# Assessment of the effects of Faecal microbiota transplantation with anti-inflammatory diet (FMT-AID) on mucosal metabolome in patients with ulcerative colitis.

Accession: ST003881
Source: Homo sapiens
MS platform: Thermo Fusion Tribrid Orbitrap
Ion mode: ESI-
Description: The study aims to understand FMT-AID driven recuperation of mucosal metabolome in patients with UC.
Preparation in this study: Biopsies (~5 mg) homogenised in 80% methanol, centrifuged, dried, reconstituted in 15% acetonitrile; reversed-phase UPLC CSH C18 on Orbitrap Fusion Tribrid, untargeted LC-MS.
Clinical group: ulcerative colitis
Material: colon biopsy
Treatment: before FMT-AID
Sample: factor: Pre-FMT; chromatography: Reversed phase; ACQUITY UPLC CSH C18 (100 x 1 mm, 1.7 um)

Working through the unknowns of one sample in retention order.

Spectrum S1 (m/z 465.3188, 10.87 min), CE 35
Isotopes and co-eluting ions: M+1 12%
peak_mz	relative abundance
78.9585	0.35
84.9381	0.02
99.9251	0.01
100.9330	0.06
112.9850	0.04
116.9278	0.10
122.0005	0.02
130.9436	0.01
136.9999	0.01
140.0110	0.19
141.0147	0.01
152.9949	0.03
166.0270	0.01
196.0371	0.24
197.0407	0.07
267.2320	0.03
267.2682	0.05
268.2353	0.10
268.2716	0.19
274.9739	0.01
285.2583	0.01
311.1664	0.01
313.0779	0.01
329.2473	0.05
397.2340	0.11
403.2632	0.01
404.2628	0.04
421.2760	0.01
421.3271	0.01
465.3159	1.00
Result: A weak lead: LPE O-18:1, C23H48NO6P, [M-H]-. The selected precursor is its M+1 isotope peak. (p = 0.57)

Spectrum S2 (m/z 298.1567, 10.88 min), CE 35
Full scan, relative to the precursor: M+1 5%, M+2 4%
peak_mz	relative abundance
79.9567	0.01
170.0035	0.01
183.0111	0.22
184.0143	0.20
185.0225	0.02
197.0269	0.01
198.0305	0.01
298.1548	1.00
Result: Ion C16H25O3S-, likely [M-H]- of C16H26O3S; structure open. Class: Benzene and substituted derivatives. The selected precursor is its M+1 isotope peak. (p = 0.93)

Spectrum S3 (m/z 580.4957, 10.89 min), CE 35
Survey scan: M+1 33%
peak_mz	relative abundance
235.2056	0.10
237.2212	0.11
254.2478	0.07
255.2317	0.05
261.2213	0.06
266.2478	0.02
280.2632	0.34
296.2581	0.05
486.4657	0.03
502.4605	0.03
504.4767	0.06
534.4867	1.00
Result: Likely the lipid Cer 34:2;O2 (C34H65NO3, [M+HCOO]-). (p = 0.81).
Assigned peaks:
- 235.2056 C16H27O-
- 237.2212 C16H29O-
- 254.2478 C16H32NO-
- 255.2317 C16H31O2-
- 261.2213 C18H29O-
- 280.2632 C18H34NO-
- 296.2581 C18H34NO2-
- 504.4767 C33H62NO2- (loss of C2H4O3)
- 534.4867 C34H64NO3- (loss of CH2O2)

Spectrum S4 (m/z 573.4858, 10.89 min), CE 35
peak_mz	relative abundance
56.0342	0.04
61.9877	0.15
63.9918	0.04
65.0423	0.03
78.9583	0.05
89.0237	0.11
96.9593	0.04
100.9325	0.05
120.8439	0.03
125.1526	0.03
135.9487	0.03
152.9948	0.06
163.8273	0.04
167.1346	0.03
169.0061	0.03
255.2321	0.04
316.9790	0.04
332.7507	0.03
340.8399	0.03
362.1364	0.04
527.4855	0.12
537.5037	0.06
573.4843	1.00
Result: Mass differences fit HCl to 537.5037.

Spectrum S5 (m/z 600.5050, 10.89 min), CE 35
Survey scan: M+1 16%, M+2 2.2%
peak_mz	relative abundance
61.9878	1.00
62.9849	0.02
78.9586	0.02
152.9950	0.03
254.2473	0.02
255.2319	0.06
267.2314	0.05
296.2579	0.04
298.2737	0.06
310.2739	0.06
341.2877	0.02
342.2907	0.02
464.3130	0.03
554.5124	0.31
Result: Formula candidates: C35H70NO4S- (74% of fragment height).

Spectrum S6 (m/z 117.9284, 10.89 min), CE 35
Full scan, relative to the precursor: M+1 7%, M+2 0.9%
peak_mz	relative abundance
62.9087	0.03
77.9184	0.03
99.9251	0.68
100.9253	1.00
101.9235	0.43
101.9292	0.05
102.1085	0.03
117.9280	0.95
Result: Reads as inorganic or metal-containing ion. This scan alone may not settle the call. (p = 0.78)

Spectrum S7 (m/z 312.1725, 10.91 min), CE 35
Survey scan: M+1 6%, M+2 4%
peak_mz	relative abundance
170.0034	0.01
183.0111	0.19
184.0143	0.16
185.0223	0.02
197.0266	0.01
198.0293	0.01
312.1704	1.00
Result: Ion C17H27O3S-, likely [M-H]- of C17H28O3S; structure open. Class: Benzene and substituted derivatives. The selected precursor is its M+1 isotope peak. (p = 0.93)

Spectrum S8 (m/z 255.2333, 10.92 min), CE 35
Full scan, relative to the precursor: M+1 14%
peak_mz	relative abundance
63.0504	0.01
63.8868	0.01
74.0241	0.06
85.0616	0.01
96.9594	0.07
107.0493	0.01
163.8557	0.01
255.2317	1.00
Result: Ion formula probably C16H31O2-. May be an in-source fragment.

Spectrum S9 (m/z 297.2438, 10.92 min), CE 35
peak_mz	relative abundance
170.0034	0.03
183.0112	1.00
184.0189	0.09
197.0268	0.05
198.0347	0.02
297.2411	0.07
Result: The ion is C18H33O3-. May be an in-source fragment. The spectrum may be mixed.

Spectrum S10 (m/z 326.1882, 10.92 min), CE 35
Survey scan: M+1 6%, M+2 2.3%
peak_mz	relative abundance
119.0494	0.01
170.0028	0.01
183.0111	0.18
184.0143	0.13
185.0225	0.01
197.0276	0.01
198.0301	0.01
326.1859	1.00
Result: [M-H]- of C18H30O3S; a weak lead is 4-dodecan-6-ylbenzenesulfonic acid, CCCCCCC(CCCCC)c1ccc(S(=O)(=O)O)cc1 or something close to it. Class: Benzene and substituted derivatives. The selected precursor is its M+1 isotope peak. (p = 0.51)

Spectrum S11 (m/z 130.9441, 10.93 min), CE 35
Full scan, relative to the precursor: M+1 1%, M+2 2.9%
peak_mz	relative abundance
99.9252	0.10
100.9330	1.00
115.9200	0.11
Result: Reads as inorganic or metal-containing ion. (p = 0.80)

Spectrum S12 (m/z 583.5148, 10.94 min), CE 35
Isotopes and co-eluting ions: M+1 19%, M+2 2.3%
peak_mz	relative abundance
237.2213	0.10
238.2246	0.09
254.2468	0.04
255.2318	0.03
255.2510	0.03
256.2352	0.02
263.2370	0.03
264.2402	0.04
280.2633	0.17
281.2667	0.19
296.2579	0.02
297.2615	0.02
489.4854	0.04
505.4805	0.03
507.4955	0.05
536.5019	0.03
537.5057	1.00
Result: The ion is C35H68NO5-. The selected precursor is its M+1 isotope peak.

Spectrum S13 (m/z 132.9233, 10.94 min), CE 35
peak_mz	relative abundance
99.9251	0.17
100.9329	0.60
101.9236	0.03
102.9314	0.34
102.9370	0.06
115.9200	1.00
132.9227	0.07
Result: Reads as inorganic or metal-containing ion. (p = 0.80)

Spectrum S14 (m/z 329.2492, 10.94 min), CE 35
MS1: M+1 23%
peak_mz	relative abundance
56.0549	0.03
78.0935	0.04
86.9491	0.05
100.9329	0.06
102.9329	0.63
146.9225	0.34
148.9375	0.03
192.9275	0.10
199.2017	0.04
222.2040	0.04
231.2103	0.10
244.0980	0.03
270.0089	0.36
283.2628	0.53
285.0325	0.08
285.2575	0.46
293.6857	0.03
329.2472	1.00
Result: The ion is C22H33O2-. Much of the strong signal is not assigned to this ion.

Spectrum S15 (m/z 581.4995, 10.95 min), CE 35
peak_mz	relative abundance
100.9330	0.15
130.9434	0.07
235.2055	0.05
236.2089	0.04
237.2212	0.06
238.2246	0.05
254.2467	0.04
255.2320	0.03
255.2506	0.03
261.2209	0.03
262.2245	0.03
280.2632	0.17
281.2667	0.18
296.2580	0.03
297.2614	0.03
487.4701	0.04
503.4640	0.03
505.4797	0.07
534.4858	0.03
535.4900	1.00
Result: The ion is C35H66NO5-. The selected precursor is its M+1 isotope peak.

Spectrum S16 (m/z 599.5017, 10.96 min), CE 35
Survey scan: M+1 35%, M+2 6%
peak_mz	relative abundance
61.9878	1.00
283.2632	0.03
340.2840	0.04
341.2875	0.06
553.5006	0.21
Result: Formula candidates: C34H67N2O6- (60% of fragment height).
